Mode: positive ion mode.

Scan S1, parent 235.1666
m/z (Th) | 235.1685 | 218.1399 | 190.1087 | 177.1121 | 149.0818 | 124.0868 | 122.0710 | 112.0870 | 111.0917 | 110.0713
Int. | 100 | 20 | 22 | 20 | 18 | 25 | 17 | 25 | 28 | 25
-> Mass differences fit NH3 to 218.1399, C2H7N to 190.1087. Formula candidates: C11H19N6+, score 0.60. Under C11H19N6+: fragment formulas: 218.1399 C11H16N5+, 190.1087 C9H12N5+, 149.0818 C7H9N4+, 124.0868 C6H10N3+, 122.0710 C6H8N3+, 112.0870 C5H10N3+, 111.0917 C6H11N2+, 110.0713 C5H8N3+. Elutes at 11.8 min.

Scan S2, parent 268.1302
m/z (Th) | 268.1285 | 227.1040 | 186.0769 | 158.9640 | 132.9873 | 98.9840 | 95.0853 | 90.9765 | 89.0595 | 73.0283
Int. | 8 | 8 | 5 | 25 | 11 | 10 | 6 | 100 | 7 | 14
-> Low-mass fragments fit 95.0853 C7H11+, 89.0595 C4H9O2+, 73.0283 C3H5O2+. Elutes at 11.9 min.

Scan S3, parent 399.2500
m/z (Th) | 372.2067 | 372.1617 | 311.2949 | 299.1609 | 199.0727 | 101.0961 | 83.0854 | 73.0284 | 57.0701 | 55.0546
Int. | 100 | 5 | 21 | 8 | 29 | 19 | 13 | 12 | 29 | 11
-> Tri(butoxyethyl)phosphate, CCCCOCCOP(=O)(OCCOCCCC)OCCOCCCC; C18H39O7P, [M+H]+. No standard was run. Elutes at 11.9 min.

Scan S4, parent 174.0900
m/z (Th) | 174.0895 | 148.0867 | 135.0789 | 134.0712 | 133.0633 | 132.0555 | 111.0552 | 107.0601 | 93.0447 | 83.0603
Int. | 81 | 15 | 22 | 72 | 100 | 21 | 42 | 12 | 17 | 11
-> Low-mass fragments fit 134.0712 C7H8N3+, 132.0555 C7H6N3+, 107.0601 C6H7N2+. Elutes at 11.7 min.

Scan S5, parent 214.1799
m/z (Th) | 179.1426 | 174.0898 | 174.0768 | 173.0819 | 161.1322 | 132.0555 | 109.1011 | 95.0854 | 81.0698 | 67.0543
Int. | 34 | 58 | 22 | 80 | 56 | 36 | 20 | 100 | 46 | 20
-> Likely formula C12H20O2 ([M+NH4]+, ion C12H24NO2+). Elutes at 11.7 min.
Peaks: 67.0543: C5H7+ (C7H17NO2 lost); 81.0698: C6H9+ (C6H15NO2 lost); 95.0854: C7H11+ (C5H13NO2 lost); 109.1011: C8H13+ (C4H11NO2 lost); 161.1322: C12H17+ (2 H2O + NH3 lost); 179.1426: C12H19O+ (H2O + NH3 lost)

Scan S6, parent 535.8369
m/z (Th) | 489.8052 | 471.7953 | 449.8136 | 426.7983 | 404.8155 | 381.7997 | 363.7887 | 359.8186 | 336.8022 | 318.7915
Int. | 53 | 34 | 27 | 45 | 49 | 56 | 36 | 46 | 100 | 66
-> Likely inorganic or metal-containing ion. Elutes at 12.0 min.

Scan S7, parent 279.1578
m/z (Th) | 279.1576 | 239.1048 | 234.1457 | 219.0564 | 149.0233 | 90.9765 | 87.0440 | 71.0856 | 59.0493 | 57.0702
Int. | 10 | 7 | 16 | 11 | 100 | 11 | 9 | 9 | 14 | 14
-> Likely formula C16H22O4 ([M+H]+, ion C16H23O4+). Elutes at 11.6 min.
Candidates for C16H22O4 [M+H]+, with the chance of each: 20% Dibutyl phthalate, CCCCOC(=O)c1ccccc1C(=O)OCCCC; 11% MEHP, CCCCC(CC)COC(=O)c1ccccc1C(=O)O; 10% Diisobutyl phthalate, CC(C)COC(=O)c1ccccc1C(=O)OCC(C)C; 4% Octyl hydrogen phthalate, CCCCCCCCOC(=O)c1ccccc1C(=O)O; 55% not listed
Peaks: 57.0702: C4H9+; 59.0493: C3H7O+; 71.0856: C5H11+; 87.0440: C4H7O2+ (C12H16O2 lost); 149.0233: C8H5O3+ (C8H18O lost); 279.1576: C16H23O4+ (precursor)

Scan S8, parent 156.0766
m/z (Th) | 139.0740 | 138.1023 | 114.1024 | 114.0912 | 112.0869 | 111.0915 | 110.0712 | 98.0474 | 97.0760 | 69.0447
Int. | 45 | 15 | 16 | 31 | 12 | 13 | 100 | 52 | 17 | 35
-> [M+H]+ of C6H9N3O2, probably histidine, NC(Cc1c[nH]cn1)C(=O)O. Elutes at 11.7 min.
Candidates for C6H9N3O2 [M+H]+, with the chance of each: 75% histidine, NC(Cc1c[nH]cn1)C(=O)O; 25% not listed
Peaks: 69.0447: C3H5N2+ (C3H5NO2 lost); 97.0760: C5H9N2+ (CHNO2 lost); 110.0712: C5H8N3+ histidine immonium; 112.0869: C5H10N3+ (CO2 lost); 139.0740: C6H9N3O+•

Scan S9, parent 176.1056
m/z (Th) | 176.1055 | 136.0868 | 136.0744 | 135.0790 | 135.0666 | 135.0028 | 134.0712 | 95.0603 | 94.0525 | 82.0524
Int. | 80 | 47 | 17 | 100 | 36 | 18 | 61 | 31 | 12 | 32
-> Low-mass fragments fit 136.0868 C7H10N3+, 135.0666 C6H7N4+, 134.0712 C7H8N3+. Elutes at 11.9 min.

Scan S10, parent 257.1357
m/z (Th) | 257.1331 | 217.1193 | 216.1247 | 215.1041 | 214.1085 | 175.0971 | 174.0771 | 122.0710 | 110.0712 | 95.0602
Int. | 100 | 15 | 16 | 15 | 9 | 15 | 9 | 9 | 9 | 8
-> Low-mass fragments fit 122.0710 C6H8N3+, 110.0712 C5H8N3+, 95.0602 C5H7N2+. Commonly read as 110.0712 (histidine immonium), though other structures fit. Elutes at 11.8 min.

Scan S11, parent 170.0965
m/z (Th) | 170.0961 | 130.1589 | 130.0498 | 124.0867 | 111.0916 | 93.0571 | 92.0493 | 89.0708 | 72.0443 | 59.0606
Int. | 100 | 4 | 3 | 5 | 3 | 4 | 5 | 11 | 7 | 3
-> Tentative composition C12H12N+. Elutes at 12.0 min.

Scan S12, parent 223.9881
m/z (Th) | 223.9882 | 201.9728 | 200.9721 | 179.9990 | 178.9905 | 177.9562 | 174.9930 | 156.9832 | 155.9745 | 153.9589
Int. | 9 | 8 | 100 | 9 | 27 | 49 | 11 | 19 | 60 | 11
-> Likely inorganic or metal-containing ion. Elutes at 12.0 min.

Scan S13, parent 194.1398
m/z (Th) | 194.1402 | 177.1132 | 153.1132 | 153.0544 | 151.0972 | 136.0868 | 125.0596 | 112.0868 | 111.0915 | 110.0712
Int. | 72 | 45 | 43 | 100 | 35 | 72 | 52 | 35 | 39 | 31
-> Tentative composition C9H16N5+. Elutes at 11.7 min.
Peaks: 110.0712: C5H8N3+ (C4H8N2 lost); 111.0915: C6H11N2+ (C3H5N3 lost); 112.0868: C5H10N3+ (C4H6N2 lost); 136.0868: C7H10N3+ (C2H6N2 lost); 151.0972: C7H11N4+ (C2H5N lost); 153.1132: C7H13N4+ (C2H3N lost); 194.1402: C9H16N5+ (precursor)

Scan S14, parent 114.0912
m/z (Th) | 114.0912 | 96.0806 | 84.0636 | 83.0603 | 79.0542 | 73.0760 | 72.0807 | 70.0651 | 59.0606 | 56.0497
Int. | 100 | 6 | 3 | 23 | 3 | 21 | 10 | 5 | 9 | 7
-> Likely formula C6H11NO ([M+H]+, ion C6H12NO+). Elutes at 12.1 min.

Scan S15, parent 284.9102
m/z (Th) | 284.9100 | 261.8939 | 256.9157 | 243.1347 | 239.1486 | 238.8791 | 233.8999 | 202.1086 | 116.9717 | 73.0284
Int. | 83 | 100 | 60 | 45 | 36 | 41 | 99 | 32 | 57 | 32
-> Likely inorganic or metal-containing ion. This scan alone may not settle the call. Elutes at 11.8 min.

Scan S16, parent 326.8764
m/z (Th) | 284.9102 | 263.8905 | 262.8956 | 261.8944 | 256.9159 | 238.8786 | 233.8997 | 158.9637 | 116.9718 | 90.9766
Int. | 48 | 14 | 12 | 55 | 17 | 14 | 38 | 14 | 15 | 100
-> Likely inorganic or metal-containing ion. Elutes at 11.7 min.

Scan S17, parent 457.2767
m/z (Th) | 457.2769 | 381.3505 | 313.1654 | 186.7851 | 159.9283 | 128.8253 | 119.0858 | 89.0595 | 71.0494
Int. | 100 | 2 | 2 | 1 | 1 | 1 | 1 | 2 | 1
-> Tentative composition C22H42NaO8+. Elutes at 11.8 min.

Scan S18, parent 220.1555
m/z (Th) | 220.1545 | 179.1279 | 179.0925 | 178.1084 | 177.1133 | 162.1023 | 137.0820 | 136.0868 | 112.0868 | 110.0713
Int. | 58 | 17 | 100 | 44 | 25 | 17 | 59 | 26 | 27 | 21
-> Tentative composition C11H18N5+. Elutes at 11.9 min.
Peaks: 110.0713: C5H8N3+ (C6H10N2 lost); 112.0868: C5H10N3+ (C6H8N2 lost); 136.0868: C7H10N3+ (C4H8N2 lost); 137.0820: C6H9N4+ (C5H9N lost); 162.1023: C9H12N3+ (C2H6N2 lost); 178.1084: C8H12N5+ (C3H6 lost); 220.1545: C11H18N5+ (precursor)

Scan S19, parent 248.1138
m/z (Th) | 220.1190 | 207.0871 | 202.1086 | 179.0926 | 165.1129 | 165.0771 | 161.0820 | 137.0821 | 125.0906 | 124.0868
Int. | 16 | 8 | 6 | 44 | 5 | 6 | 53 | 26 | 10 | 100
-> Tentative composition C11H14N5O2+. Elutes at 11.9 min.
Peaks: 124.0868: C6H10N3+ (C5H4N2O2 lost); 137.0821: C6H9N4+ (C5H5NO2 lost); 161.0820: C8H9N4+ (C3H5NO2 lost); 165.0771: C7H9N4O+ (C4H5NO lost); 165.1129: C8H13N4+ (C3HNO2 lost); 179.0926: C8H11N4O+ (C3H3NO lost); 202.1086: C10H12N5+ (CH2O2 lost); 207.0871: C9H11N4O2+ (C2H3N lost); 220.1190: C10H14N5O+ (CO lost)

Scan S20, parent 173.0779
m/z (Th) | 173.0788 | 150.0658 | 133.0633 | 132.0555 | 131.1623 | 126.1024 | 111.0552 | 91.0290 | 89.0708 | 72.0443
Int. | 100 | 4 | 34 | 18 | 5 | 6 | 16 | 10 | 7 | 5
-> Low-mass fragments fit 111.0552 C5H7N2O+, 91.0290 C5H3N2+. Elutes at 12.0 min.

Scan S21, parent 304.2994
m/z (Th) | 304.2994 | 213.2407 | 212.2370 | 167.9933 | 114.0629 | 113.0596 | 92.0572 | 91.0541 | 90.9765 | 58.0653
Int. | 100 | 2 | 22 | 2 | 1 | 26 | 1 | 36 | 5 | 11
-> [M]+ of C21H38N; probably Benzododecinium, CCCCCCCCCCCC[N+](C)(C)Cc1ccccc1 or a near isomer. Class: Benzene and substituted derivatives. Elutes at 12.1 min.
Candidates for C21H38N [M]+, with the chance of each: 70% Benzododecinium, CCCCCCCCCCCC[N+](C)(C)Cc1ccccc1; 30% not listed
Peaks: 58.0653: C3H8N+; 91.0541: C7H7+; 212.2370: C14H30N+ (C7H8 lost); 304.2994: C21H38N+ (precursor)

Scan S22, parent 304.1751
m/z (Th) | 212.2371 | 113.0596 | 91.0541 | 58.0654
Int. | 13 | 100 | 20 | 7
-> [M+NH4]+ of C14H22O6; a weak lead is C=C(C)C(=O)OCCOCCOCCOC(=O)C(=C)C or something close to it. Elutes at 12.0 min.
Candidates for C14H22O6 [M+NH4]+, with the chance of each: 44% C=C(C)C(=O)OCCOCCOCCOC(=O)C(=C)C; 56% not listed
Peaks: 91.0541: C7H7+; 113.0596: C6H9O2+ (C8H17NO4 lost)

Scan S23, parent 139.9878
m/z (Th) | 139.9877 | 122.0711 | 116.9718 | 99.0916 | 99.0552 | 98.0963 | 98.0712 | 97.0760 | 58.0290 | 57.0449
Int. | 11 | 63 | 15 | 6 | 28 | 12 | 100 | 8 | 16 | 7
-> Unassigned. Elutes at 12.0 min.

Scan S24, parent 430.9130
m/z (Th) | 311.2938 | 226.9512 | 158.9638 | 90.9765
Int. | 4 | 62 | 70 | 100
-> Reads as salt cluster ion (C6H6O12Na7+). Elutes at 12.1 min.

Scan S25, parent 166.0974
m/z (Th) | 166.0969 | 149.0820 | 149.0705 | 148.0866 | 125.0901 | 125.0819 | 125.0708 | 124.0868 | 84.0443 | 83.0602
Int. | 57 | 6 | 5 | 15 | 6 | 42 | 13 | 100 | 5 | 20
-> Likely formula C8H11N3O ([M+H]+, ion C8H12N3O+). Elutes at 12.0 min.
Candidates for C8H11N3O [M+H]+, with the chance of each: 9% N-(2,5-dimethylpyrimidin-4-yl)acetamide, CC(=O)Nc1nc(C)ncc1C (in silico); 4% CC(=O)Nc1cnc(C)nc1C (in silico); 4% CC(=O)Nc1nc(C)cnc1C (in silico); 83% not listed
Peaks: 83.0602: C4H7N2+ (C4H5NO lost); 84.0443: C4H6NO+ (C4H6N2 lost); 124.0868: C6H10N3+ (C2H2O lost); 125.0708: C6H9N2O+ (C2H3N lost); 148.0866: C8H10N3+ (H2O lost); 149.0705: C8H9N2O+ (NH3 lost); 166.0969: C8H12N3O+ (precursor)

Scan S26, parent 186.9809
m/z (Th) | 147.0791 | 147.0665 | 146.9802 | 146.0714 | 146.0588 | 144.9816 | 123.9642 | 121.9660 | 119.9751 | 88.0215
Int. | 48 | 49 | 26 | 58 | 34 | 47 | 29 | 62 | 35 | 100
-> Likely metal adduct ion. Elutes at 11.6 min.

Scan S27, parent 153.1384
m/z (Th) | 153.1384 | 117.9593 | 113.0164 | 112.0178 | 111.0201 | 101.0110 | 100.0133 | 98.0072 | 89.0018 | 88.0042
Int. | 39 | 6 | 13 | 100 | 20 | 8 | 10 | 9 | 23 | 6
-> Ion formula C9H17N2+; adduct and structure open. This scan alone may not settle the call. Some main peaks are unassigned, so the spectrum may be mixed. Elutes at 12.1 min.

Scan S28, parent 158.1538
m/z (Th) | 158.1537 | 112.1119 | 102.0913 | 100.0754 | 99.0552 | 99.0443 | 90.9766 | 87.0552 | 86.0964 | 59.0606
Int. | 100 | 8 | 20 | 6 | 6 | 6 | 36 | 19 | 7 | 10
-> Likely formula C9H19NO ([M+H]+, ion C9H20NO+). Elutes at 12.0 min.

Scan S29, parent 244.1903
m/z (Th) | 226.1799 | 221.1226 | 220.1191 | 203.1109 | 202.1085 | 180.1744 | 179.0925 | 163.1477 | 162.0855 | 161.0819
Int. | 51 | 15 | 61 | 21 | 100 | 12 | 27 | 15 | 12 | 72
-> Likely formula C13H25NO3 ([M+H]+, ion C13H26NO3+). Some main peaks are unassigned, so the spectrum may be mixed. Elutes at 11.9 min.

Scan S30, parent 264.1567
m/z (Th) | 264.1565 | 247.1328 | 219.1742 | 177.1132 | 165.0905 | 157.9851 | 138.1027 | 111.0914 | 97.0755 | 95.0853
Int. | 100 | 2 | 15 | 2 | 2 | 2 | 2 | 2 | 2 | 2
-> Low-mass fragments fit 111.0914 C6H11N2+, 97.0755 C5H9N2+, 95.0853 C7H11+. Elutes at 11.6 min.

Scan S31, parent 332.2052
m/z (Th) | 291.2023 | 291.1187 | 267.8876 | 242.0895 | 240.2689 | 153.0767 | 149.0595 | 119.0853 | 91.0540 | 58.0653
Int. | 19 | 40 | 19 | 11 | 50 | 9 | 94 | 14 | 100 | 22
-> Low-mass fragments fit 153.0767 C6H9N4O+, 119.0853 C9H11+, 91.0540 C7H7+, 58.0653 C3H8N+. Commonly read as 91.0540 (benzyl or tropylium), though other structures fit. Elutes at 11.8 min.

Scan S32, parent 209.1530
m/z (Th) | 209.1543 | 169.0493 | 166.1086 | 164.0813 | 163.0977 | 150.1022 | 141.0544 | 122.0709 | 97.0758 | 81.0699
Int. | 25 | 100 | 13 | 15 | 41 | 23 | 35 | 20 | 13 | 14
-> Tentative composition C13H21O2+. This spectrum alone may not be enough to confirm it. Some main peaks are unassigned, so the spectrum may be mixed. Elutes at 12.0 min.

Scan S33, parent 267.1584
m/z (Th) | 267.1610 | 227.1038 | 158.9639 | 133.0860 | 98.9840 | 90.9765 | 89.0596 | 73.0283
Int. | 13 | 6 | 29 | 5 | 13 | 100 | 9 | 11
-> Low-mass fragments fit 133.0860 C6H13O3+, 89.0596 C4H9O2+, 73.0283 C3H5O2+. Elutes at 12.0 min.

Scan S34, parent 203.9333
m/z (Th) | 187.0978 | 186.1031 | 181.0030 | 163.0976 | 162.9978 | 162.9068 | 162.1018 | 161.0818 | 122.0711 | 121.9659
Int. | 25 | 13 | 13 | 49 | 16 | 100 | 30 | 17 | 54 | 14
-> Unknown. Elutes at 12.0 min.

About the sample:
Acquired on: Q Exactive
Method: C18 positive ESI Q Exactive Plus
Run type: blank
Dataset: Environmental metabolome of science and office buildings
